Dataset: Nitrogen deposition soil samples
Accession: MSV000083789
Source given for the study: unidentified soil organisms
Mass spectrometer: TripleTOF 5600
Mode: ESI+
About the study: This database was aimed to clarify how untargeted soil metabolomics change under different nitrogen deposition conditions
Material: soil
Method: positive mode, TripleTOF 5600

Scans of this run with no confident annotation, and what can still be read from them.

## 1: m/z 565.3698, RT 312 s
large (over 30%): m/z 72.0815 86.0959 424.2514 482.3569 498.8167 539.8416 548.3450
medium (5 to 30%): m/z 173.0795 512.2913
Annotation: Neutral losses: NH3 to 548.3450. Low-mass fragments fit 86.0959 C5H12N+, 72.0815 C4H10N+. Possible markers: 86.0959 (leucine or isoleucine immonium). Tentative formulas, best first: C27H53N2O10+, score 0.33.

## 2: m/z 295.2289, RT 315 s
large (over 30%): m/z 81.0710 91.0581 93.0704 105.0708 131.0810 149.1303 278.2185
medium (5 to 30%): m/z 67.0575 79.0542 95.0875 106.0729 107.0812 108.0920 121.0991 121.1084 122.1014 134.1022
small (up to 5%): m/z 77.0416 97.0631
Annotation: Ion formula probably C18H31O3+. Possibly formed in the source. Much of the strong signal is not assigned to this ion.

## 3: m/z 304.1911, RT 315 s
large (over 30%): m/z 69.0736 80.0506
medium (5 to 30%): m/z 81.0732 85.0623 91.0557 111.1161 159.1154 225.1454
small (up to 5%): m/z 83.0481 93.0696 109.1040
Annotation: Low-mass fragments fit 111.1161 C8H15+, 80.0506 C5H6N+.
